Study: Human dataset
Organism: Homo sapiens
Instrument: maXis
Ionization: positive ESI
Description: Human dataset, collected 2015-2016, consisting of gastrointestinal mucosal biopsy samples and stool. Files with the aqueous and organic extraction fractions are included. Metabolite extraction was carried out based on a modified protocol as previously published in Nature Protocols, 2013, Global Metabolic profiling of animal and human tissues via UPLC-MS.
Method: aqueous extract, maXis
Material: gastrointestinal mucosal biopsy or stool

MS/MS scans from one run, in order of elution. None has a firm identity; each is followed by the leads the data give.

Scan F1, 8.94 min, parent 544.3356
104.1062 (32, C5H14NO+), 105.1105 (7), 107.0546 (7), 131.0828 (7), 146.9814 (46, C2H5NaO4P+), 184.0712 (38), 196.1709 (7), 207.0046 (7), 255.0477 (8), 272.9638 (8), 293.1228 (7), 326.1366 (7, C12H25NO7P+), 339.2869 (13), 340.2983 (8), 363.2946 (7), 387.7435 (7), 407.3445 (7, C24H48NaO3+), 442.2330 (7, C20H38NNaO6P+), 485.2624 (100, C23H43NaO7P+), 486.2654 (26), 487.2732 (17, C23H45NaO7P+), 544.3320 (21, C26H52NNaO7P+ precursor)
Call: Tentative composition C26H52NNaO7P+. Likely class: Glycerophospholipids.

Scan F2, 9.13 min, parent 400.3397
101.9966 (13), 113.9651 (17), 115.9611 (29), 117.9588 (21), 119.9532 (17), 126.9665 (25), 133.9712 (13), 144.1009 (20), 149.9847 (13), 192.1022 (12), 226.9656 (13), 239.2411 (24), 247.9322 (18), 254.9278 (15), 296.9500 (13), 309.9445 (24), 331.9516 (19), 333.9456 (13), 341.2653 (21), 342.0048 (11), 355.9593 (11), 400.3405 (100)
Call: Tentative composition C23H46NO4+. Much of the strong signal is not assigned to this ion.

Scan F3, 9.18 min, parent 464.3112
109.1191 (12), 124.0252 (11), 136.9178 (11), 139.8688 (10), 154.0137 (11), 173.0254 (10), 174.0187 (11), 210.8921 (10), 267.9362 (13), 275.0005 (11), 285.0959 (11), 292.2974 (100, C20H38N+), 293.3065 (29), 308.3389 (13), 309.1738 (15), 310.3116 (21, C20H40NO+), 310.3438 (13, C21H44N+), 327.1834 (10), 329.2166 (11), 379.1299 (10), 385.4610 (10), 464.3167 (12, C23H47NO6P+ precursor)
Call: Ion formula C23H47NO6P+; adduct and structure open. A better scan would help confirm this.

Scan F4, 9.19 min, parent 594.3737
150.8210 (10), 157.0330 (9), 184.0726 (100, C5H15NO4P+), 185.0802 (11, C9H13O4+), 199.0742 (9, C13H11O2+), 207.9982 (9, C5H7NO6P+), 213.0975 (8), 229.9431 (9), 263.2456 (9), 291.1963 (8), 321.1267 (9), 337.2757 (8), 344.3581 (9), 360.0775 (10), 373.1122 (9), 457.1557 (8), 476.4030 (8), 476.9889 (10), 480.0892 (9), 482.1996 (8), 491.1760 (8), 594.3784 (11)
Call: Tentative composition C29H57NO9P+.

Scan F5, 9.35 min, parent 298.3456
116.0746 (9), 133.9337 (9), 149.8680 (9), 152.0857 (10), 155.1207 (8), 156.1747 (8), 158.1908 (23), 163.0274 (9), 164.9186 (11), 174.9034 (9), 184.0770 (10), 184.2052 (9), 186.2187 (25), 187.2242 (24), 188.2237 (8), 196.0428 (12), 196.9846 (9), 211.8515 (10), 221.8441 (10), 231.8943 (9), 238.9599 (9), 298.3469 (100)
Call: Low-mass fragments fit 158.1908 C10H24N+, 156.1747 C10H22N+. Formula: undetermined. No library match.

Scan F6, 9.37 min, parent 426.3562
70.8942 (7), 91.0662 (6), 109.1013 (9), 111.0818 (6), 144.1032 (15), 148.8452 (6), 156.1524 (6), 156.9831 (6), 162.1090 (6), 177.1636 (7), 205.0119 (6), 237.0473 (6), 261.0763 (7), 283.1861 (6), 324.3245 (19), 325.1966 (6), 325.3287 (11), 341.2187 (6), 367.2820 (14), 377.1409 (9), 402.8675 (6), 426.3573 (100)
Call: Tentative composition C25H48NO4+.

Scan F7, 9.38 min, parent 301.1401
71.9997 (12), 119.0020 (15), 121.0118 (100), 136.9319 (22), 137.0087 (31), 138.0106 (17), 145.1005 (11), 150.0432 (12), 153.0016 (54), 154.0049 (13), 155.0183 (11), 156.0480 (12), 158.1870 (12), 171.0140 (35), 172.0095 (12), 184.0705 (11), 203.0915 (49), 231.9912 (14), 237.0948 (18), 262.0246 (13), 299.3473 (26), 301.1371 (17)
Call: Low-mass fragments fit 145.1005 C11H13+. Candidate ion formulas, none certain: C11H26O7P+ 0.21. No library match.

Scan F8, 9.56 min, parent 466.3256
98.9862 (5), 112.0454 (5), 142.0588 (5), 155.0090 (8, C3H8O5P+), 168.9627 (5), 235.0616 (5), 262.8423 (5), 270.0910 (5), 271.8809 (6), 294.1808 (5, C13H29NO4P+), 294.3137 (100, C20H40N+), 295.3165 (16), 312.3256 (26, C20H42NO+), 313.3264 (6), 375.2151 (5), 392.2901 (9, C20H43NO4P+), 437.1906 (9), 439.8335 (5), 448.3140 (7, C23H47NO5P+), 463.2996 (20), 464.3038 (15), 466.3238 (19, C23H49NO6P+ precursor)
Call: Tentatively the lipid LPE O-18:1 (C23H48NO6P, [M+H]+).

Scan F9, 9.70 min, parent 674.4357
104.1083 (5), 121.1093 (5), 126.9398 (5), 149.1315 (6, C11H17+), 170.0402 (6), 170.8473 (7), 176.0990 (6), 184.0730 (100, C5H15NO4P+), 185.0780 (13), 223.9957 (5), 254.1215 (6), 301.9618 (5), 339.2372 (6), 343.2117 (5, C18H31O6+), 371.1677 (8), 375.2384 (5), 395.2554 (6, C19H40O6P+), 419.7457 (6), 459.1042 (5), 475.1411 (6), 498.2053 (6), 674.4365 (13, C35H65NO9P+ precursor)
Call: Probably PS 29:1, C35H66NO10P, as [M+H-H2O]+.

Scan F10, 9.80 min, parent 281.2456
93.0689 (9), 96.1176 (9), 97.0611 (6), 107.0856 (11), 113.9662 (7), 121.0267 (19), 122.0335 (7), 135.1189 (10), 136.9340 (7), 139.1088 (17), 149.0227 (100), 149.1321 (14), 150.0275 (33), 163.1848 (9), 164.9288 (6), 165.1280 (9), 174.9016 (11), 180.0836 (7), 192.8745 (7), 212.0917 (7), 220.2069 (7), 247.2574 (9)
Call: Tentative composition C18H33O2+. A better scan would help confirm this. Much of the strong signal is not assigned to this ion.

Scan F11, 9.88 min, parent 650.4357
67.9840 (9), 76.0492 (9), 184.0734 (100), 185.0777 (15), 229.9913 (9), 236.0874 (10), 239.2314 (9), 280.1069 (9, C14H19NO3P+), 308.9097 (9), 311.1918 (9), 321.2468 (13), 324.1330 (9, C16H23NO4P+), 371.1911 (10), 372.1606 (10), 443.1334 (8), 467.3755 (20), 502.6566 (10), 516.6121 (14), 525.0817 (9), 570.1128 (11), 592.1930 (10), 650.4395 (23, C33H65NO9P+ precursor)
Call: Tentatively the lipid PC 25:1;O (C33H64NO9P, [M+H]+).

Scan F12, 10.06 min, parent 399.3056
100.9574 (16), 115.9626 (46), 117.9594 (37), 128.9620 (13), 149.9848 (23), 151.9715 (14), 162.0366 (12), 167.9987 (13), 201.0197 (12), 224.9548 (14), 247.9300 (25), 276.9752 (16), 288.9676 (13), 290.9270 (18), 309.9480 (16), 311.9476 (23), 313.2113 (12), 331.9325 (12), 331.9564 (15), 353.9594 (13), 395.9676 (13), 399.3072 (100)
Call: Tentative composition C21H44NaO5+. Another ion of the same compound would help confirm this. Much of the strong signal is not assigned to this ion.

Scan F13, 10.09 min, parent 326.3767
92.9137 (2), 97.9386 (2), 135.1138 (2), 142.9844 (3), 152.8957 (3), 167.0827 (3), 173.1100 (2), 184.2100 (3), 186.0131 (2), 186.2206 (30, C12H28N+), 187.2239 (7), 218.1294 (3), 220.9066 (3), 241.9230 (3), 244.8815 (2), 265.1194 (3), 291.1132 (3), 302.2176 (2), 305.9646 (3), 321.7076 (2), 323.3140 (3), 326.3760 (100, C22H48N+ precursor)
Call: Tentatively Didecyl-dimethylammonium, CCCCCCCCCC[N+](C)(C)CCCCCCCCCC or a related isomer (C22H48N, [M]+).
Possible structures for C22H48N [M]+ (probability): Didecyl-dimethylammonium, CCCCCCCCCC[N+](C)(C)CCCCCCCCCC (0.58) | something else (0.42)

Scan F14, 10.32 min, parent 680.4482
124.9982 (7, C2H6O4P+), 158.9743 (6), 166.0642 (6, C12H8N+), 176.1148 (6), 184.0736 (100), 185.0759 (12), 186.0348 (5), 188.1037 (6), 199.0209 (7), 214.9032 (6), 253.2540 (7), 297.8380 (5), 311.0059 (7), 325.2217 (6, C15H33O7+), 351.0520 (6), 383.1813 (6, C16H32O8P+), 435.2767 (5), 453.9948 (6), 493.3866 (6, C30H53O5+), 677.4803 (13), 678.4872 (11), 680.4500 (12, C34H67NO10P+ precursor)
Call: Tentative composition C34H67NO10P+. Likely class: Glycerophospholipids.

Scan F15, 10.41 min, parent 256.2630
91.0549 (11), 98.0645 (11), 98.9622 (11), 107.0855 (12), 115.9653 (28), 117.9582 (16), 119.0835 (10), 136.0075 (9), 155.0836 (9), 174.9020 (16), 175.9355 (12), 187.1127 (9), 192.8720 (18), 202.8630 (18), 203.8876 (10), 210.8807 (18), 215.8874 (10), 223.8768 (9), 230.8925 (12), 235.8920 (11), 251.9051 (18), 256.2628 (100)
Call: Tentative composition C16H34NO+. A better scan would help confirm this. Much of the strong signal is not assigned to this ion.

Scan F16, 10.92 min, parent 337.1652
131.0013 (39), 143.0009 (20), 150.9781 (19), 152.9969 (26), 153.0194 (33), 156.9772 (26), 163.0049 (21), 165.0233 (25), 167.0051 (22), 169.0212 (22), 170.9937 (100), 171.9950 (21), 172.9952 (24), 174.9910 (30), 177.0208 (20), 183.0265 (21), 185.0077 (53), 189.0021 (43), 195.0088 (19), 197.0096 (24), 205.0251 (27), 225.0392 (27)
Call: Likely metal adduct ion. A better scan would help confirm this.

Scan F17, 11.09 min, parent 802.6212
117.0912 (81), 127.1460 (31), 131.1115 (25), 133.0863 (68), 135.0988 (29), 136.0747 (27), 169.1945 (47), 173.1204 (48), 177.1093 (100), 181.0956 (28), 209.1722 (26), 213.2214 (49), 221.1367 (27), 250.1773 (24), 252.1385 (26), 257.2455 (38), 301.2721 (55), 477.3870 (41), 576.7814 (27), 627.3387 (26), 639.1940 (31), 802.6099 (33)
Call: Low-mass fragments fit 169.1945 C12H25+, 117.0912 C6H13O2+. Formula: undetermined. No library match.

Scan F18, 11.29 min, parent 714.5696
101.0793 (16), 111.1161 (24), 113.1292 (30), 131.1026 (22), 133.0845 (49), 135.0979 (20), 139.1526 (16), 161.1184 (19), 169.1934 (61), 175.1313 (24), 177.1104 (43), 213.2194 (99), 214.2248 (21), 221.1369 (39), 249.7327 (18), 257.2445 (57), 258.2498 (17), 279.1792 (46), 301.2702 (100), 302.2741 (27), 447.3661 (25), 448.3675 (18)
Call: Low-mass fragments fit 169.1934 C12H25+, 111.1161 C8H15+. Formula: undetermined. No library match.

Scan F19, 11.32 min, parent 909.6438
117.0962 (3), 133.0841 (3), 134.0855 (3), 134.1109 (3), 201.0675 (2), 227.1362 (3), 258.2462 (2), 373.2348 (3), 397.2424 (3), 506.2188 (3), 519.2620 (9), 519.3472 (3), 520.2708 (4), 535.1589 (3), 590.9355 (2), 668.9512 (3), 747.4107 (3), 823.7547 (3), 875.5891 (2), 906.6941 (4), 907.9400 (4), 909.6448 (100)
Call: Formula: undetermined. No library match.

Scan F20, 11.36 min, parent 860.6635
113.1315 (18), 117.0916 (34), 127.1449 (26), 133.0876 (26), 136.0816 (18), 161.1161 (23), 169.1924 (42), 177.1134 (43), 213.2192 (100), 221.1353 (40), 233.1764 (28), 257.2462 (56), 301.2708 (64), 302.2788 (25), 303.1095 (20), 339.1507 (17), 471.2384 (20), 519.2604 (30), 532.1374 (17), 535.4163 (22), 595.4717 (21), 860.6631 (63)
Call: Low-mass fragments fit 117.0916 C6H13O2+, 113.1315 C8H17+. Formula: undetermined. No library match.

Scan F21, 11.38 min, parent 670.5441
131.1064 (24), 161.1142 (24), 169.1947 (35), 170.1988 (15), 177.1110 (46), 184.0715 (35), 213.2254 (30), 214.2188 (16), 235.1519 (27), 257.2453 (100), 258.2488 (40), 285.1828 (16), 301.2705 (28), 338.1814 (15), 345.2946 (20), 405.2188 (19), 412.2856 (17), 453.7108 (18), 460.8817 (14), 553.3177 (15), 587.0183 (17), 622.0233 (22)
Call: Low-mass fragments fit 169.1947 C12H25+. Formula: undetermined. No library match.

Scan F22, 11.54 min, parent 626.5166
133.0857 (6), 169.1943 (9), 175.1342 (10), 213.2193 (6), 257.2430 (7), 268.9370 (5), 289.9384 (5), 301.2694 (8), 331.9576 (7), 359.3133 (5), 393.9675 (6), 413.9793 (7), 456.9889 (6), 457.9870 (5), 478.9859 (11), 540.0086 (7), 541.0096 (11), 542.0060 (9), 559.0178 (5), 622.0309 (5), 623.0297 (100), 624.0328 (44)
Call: Tentative composition C33H72NO9+. Much of the strong signal is not assigned to this ion.
